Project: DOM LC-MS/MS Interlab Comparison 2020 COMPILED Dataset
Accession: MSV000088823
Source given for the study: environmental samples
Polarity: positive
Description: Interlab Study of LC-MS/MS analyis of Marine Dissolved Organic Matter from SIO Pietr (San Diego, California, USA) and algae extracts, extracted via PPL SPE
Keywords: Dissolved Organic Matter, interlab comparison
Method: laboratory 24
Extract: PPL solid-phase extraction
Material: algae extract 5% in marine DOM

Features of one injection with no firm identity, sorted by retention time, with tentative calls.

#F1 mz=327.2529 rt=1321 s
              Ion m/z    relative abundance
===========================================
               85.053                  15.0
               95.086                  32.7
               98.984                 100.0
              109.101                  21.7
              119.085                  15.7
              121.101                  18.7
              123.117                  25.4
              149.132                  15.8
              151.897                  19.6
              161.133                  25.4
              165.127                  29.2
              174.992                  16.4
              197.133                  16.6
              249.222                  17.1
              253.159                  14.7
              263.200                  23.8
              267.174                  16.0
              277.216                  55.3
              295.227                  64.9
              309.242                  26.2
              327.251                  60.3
Ion formula probably C19H35O4+.
Chance of each structure for C19H34O4 [M+H]+: methyl 9,12-dioxooctadecanoate, CCCCCCC(=O)CCC(=O)CCCCCCCC(=O)OC: 0.17; methyl 11-(5-methyl-7-oxooxepan-2-yl)undecanoate, COC(=O)CCCCCCCCCCC1CCC(C)CC(=O)O1: 0.03; methyl 8-(5-hexyl-4-oxooxolan-2-yl)octanoate, CCCCCCC1OC(CCCCCCCC(=O)OC)CC1=O: 0.03; other: 0.77
Peaks: 95.086: C7H11+; 109.101: C8H13+; 119.085: C9H11+; 121.101: C9H13+; 123.117: C9H15+; 149.132: C11H17+ loss of C8H18O4; 161.133: C12H17+ loss of C7H18O4; 165.127: C11H17O+ loss of C8H18O3; 249.222: C17H29O+ loss of C2H6O3; 263.200: C17H27O2+ loss of C2H8O2; 277.216: C18H29O2+ loss of CH6O2; 295.227: C18H31O3+ loss of CH4O; 309.242: C19H33O3+ loss of H2O; 327.251: C19H35O4+ precursor

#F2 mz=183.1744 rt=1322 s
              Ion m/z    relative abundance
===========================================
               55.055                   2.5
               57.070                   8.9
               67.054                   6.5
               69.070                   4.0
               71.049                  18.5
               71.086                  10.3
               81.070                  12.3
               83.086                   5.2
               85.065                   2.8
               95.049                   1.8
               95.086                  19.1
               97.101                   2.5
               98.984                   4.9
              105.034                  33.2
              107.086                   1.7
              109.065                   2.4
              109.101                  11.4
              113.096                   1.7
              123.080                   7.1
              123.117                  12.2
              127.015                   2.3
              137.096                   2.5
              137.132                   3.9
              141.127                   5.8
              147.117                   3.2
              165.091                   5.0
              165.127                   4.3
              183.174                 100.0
The ion is C12H23O+.
Peaks: 55.055: C4H7+ loss of C8H16O; 57.070: C4H9+ loss of C8H14O; 67.054: C5H7+ loss of C7H16O; 69.070: C5H9+ loss of C7H14O; 71.049: C4H7O+ loss of C8H16; 71.086: C5H11+ loss of C7H12O; 81.070: C6H9+ loss of C6H14O; 83.086: C6H11+ loss of C6H12O; 85.065: C5H9O+ loss of C7H14; 95.086: C7H11+ loss of C5H12O; 97.101: C7H13+ loss of C5H10O; 109.101: C8H13+ loss of C4H10O; 113.096: C7H13O+ loss of C5H10; 123.117: C9H15+ loss of C3H8O; 137.132: C10H17+ loss of C2H6O; 141.127: C9H17O+ loss of C3H6; 183.174: C12H23O+ precursor

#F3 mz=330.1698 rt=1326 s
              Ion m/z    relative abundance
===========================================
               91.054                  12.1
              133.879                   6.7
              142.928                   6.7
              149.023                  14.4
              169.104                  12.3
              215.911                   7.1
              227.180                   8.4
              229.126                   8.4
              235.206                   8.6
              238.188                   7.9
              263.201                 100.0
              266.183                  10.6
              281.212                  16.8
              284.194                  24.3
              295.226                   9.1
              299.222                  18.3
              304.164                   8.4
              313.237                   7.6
The ion is C19H24NO4+. A better scan would help confirm this. Much of the strong signal is not assigned to this ion.

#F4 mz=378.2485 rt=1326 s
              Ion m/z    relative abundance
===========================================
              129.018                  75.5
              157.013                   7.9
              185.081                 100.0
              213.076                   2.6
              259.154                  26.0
[M+NH4]+ of C18H32O7, probably Tributyl citrate, CCCCOC(=O)CC(O)(CC(=O)OCCCC)C(=O)OCCCC. Class: Carboxylic acids and derivatives.
Chance of each structure for C18H32O7 [M+NH4]+: Tributyl citrate, CCCCOC(=O)CC(O)(CC(=O)OCCCC)C(=O)OCCCC: 0.71; tris(2-methylpropyl) 2-hydroxypropane-1,2,3-tricarboxylate, CC(C)COC(=O)CC(O)(CC(=O)OCC(C)C)C(=O)OCC(C)C: 0.05; dibutyl 2-(1-butylperoxyethenyl)-2-hydroxybutanedioate, C=C(OOCCCC)C(O)(CC(=O)OCCCC)C(=O)OCCCC: 0.03; other: 0.21
Peaks: 129.018: C5H5O4+; 157.013: C6H5O5+; 185.081: C9H13O4+ loss of C9H23NO3; 259.154: C13H23O5+ loss of C5H13NO2

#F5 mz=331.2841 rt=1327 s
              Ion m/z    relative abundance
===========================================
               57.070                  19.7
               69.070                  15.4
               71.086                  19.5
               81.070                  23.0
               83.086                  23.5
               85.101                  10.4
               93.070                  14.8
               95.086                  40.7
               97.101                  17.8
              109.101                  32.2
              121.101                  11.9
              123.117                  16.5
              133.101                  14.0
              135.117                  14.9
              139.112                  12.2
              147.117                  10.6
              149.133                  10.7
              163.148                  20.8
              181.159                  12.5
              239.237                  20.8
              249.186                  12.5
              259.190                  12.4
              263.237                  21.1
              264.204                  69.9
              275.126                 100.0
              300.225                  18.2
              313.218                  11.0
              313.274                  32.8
Ion C19H39O4+, likely [M+H]+ of C19H38O4; structure open.
Peaks: 57.070: C4H9+; 69.070: C5H9+; 71.086: C5H11+; 81.070: C6H9+; 83.086: C6H11+; 85.101: C6H13+; 93.070: C7H9+; 95.086: C7H11+; 97.101: C7H13+; 109.101: C8H13+; 121.101: C9H13+; 123.117: C9H15+; 133.101: C10H13+ loss of C9H26O4; 135.117: C10H15+ loss of C9H24O4; 139.112: C9H15O+ loss of C10H24O3; 147.117: C11H15+ loss of C8H24O4; 149.133: C11H17+ loss of C8H22O4; 163.148: C12H19+ loss of C7H20O4; 181.159: C12H21O+ loss of C7H18O3; 239.237: C16H31O+ loss of C3H8O3; 259.190: C14H27O4+ loss of C5H12; 263.237: C18H31O+ loss of CH8O3; 313.274: C19H37O3+ loss of H2O

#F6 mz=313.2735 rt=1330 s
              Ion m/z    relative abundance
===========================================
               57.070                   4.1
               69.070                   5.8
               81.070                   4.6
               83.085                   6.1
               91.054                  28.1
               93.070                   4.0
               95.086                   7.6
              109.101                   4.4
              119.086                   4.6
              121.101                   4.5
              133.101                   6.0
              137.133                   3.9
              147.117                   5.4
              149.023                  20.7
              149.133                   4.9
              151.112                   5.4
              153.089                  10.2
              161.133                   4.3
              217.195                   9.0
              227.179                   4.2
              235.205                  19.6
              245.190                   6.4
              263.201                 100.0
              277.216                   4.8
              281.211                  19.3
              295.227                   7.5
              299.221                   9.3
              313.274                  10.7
The ion is C19H37O3+. A better scan would help confirm this. Much of the strong signal is not assigned to this ion.

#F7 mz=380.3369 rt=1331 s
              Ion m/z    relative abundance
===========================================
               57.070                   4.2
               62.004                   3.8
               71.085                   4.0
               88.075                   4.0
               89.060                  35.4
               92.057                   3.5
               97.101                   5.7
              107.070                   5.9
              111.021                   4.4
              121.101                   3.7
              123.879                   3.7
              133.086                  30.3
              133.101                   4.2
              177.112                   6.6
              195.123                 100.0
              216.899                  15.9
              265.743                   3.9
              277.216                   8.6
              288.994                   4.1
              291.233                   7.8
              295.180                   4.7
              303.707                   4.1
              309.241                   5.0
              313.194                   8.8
[M+NH4]+ of C20H42O5; a weak lead is 3,6,9,12-Tetraoxatetracosan-1-ol, CCCCCCCCCCCCOCCOCCOCCOCCO or something close to it.
Chance of each structure for C20H42O5 [M+NH4]+: 3,6,9,12-Tetraoxatetracosan-1-ol, CCCCCCCCCCCCOCCOCCOCCOCCO: 0.65; 2-[2-[2-(2-dodecan-2-yloxyethoxy)ethoxy]ethoxy]ethanol, CCCCCCCCCCC(C)OCCOCCOCCOCCO: 0.09; 2-[2-[2-(2-dodecan-3-yloxyethoxy)ethoxy]ethoxy]ethanol, CCCCCCCCCC(CC)OCCOCCOCCOCCO: 0.06; other: 0.20
Peaks: 57.070: C4H9+; 71.085: C5H11+; 97.101: C7H13+; 107.070: C4H11O3+; 133.101: C10H13+; 195.123: C8H19O5+ loss of C12H27N

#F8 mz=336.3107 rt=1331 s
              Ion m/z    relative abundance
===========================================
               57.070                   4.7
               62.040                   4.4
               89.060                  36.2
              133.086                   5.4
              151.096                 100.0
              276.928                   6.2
Likely Triethylene Glycol Monododecyl Ether, CCCCCCCCCCCCOCCOCCOCCO or a close isomer (C18H38O4, [M+NH4]+). Class: Organooxygen compounds.
Chance of each structure for C18H38O4 [M+NH4]+: Triethylene Glycol Monododecyl Ether, CCCCCCCCCCCCOCCOCCOCCO: 0.76; 2-[2-(2-dodecan-2-yloxyethoxy)ethoxy]ethanol, CCCCCCCCCCC(C)OCCOCCOCCO: 0.05; 2-[2-(2-dodecan-3-yloxyethoxy)ethoxy]ethanol, CCCCCCCCCC(CC)OCCOCCOCCO: 0.04; other: 0.15
Peaks: 57.070: C4H9+; 151.096: C6H15O4+ loss of C12H27N

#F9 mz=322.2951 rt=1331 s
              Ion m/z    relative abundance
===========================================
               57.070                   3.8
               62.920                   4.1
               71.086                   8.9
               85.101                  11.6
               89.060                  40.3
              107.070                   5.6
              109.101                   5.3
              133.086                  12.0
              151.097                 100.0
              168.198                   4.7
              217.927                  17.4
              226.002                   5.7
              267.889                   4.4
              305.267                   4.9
Likely 2-[2-(2-undecoxyethoxy)ethoxy]ethanol, CCCCCCCCCCCOCCOCCOCCO or a close isomer (C17H36O4, [M+NH4]+). Class: Organooxygen compounds.
Chance of each structure for C17H36O4 [M+NH4]+: 2-[2-(2-undecoxyethoxy)ethoxy]ethanol, CCCCCCCCCCCOCCOCCOCCO: 0.70; other: 0.30
Peaks: 71.086: C5H11+; 85.101: C6H13+; 107.070: C4H11O3+; 109.101: C8H13+; 151.097: C6H15O4+ loss of C11H25N

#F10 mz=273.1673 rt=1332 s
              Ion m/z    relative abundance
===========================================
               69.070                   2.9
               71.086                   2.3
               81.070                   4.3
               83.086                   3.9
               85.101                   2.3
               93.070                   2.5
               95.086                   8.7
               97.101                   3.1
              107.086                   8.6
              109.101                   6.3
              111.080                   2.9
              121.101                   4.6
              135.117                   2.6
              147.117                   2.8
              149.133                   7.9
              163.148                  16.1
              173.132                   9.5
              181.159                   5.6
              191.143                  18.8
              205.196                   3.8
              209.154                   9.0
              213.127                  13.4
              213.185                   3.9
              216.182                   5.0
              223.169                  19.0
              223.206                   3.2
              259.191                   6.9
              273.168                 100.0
Small ions: 173.132 C13H17+, 163.148 C12H19+, 149.133 C11H17+, 147.117 C11H15+, 135.117 C10H15+, 121.101 C9H13+, 109.101 C8H13+, 107.086 C8H11+, 97.101 C7H13+, 95.086 C7H11+, 93.070 C7H9+, 85.101 C6H13+, 83.086 C6H11+, 81.070 C6H9+, 71.086 C5H11+, 69.070 C5H9+.

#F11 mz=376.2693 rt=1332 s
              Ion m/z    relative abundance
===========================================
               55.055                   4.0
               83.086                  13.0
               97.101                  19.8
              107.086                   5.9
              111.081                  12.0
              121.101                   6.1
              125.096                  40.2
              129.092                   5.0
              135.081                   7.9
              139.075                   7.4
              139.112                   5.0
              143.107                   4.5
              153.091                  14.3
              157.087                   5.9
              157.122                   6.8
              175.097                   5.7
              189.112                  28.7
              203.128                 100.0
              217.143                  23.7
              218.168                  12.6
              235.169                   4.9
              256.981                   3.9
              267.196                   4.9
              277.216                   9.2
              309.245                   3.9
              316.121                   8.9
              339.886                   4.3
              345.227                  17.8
Ion C19H38NO6+, likely [M+NH4]+ of C19H34O6; structure open.
Peaks: 83.086: C6H11+; 97.101: C7H13+; 107.086: C8H11+; 111.081: C7H11O+; 121.101: C9H13+; 125.096: C8H13O+; 129.092: C7H13O2+; 135.081: C9H11O+; 139.075: C8H11O2+; 139.112: C9H15O+; 143.107: C8H15O2+; 153.091: C9H13O2+; 157.087: C8H13O3+; 157.122: C9H17O2+; 175.097: C8H15O4+; 189.112: C9H17O4+ loss of C10H21NO2; 203.128: C10H19O4+ loss of C9H19NO2; 217.143: C11H21O4+ loss of C8H17NO2; 267.196: C16H27O3+ loss of C3H11NO3; 277.216: C18H29O2+ loss of CH9NO4; 345.227: C18H33O6+ loss of CH5N

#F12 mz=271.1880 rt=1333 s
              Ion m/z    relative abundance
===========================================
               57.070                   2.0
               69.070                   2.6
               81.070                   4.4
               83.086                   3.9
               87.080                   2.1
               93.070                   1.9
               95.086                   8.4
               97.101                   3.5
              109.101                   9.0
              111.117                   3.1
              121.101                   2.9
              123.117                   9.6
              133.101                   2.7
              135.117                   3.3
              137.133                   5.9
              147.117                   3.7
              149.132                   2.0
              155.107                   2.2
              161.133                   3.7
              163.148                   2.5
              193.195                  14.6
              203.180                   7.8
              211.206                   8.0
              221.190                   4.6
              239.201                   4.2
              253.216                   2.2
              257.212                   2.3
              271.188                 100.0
Small ions: 87.080 C5H11O+, 69.070 C5H9+, 57.070 C4H9+.

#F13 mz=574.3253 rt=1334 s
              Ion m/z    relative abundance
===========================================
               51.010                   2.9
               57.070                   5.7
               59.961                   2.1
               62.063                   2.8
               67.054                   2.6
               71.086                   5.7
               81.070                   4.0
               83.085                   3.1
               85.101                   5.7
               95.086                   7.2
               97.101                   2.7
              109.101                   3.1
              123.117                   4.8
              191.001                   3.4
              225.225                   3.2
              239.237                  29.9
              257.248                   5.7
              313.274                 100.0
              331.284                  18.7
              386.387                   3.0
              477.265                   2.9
Tentatively the lipid SQMG 16:0 (C25H48O11S, [M+NH4]+).
Peaks: 57.070: C4H9+; 71.086: C5H11+; 85.101: C6H13+; 95.086: C7H11+; 123.117: C9H15+; 239.237: C16H31O+; 257.248: C16H33O2+; 313.274: C19H37O3+; 331.284: C19H39O4+

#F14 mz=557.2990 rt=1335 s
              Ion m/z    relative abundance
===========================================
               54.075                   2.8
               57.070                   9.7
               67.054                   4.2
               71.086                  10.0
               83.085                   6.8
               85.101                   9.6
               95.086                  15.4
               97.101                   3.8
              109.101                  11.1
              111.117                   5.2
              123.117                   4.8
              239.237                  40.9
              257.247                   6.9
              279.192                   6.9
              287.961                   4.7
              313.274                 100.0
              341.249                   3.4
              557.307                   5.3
Probably SQMG 16:0, C25H48O11S, as [M+H]+.
Peaks: 57.070: C4H9+; 67.054: C5H7+; 71.086: C5H11+; 83.085: C6H11+; 85.101: C6H13+; 95.086: C7H11+; 109.101: C8H13+; 111.117: C8H15+; 123.117: C9H15+; 239.237: C16H31O+; 257.247: C16H33O2+; 313.274: C19H37O3+

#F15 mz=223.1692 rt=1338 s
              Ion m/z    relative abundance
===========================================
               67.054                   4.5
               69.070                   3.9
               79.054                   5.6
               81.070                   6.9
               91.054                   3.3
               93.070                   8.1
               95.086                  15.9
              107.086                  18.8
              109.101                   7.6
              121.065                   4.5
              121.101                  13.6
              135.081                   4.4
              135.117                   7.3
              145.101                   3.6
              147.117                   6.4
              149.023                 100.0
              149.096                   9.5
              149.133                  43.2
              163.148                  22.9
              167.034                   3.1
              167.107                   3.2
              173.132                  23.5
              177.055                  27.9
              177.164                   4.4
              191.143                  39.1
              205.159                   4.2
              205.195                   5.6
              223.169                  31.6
The ion is C14H23O2+.
Peaks: 67.054: C5H7+ loss of C9H16O2; 79.054: C6H7+ loss of C8H16O2; 81.070: C6H9+ loss of C8H14O2; 93.070: C7H9+ loss of C7H14O2; 95.086: C7H11+ loss of C7H12O2; 107.086: C8H11+ loss of C6H12O2; 109.101: C8H13+ loss of C6H10O2; 121.065: C8H9O+ loss of C6H14O; 121.101: C9H13+ loss of C5H10O2; 135.081: C9H11O+ loss of C5H12O; 135.117: C10H15+ loss of C4H8O2; 147.117: C11H15+ loss of C3H8O2; 149.096: C10H13O+ loss of C4H10O; 149.133: C11H17+ loss of C3H6O2; 163.148: C12H19+ loss of C2H4O2; 173.132: C13H17+ loss of CH6O2; 177.164: C13H21+ loss of CH2O2; 191.143: C13H19O+ loss of CH4O; 205.159: C14H21O+ loss of H2O; 223.169: C14H23O2+ precursor
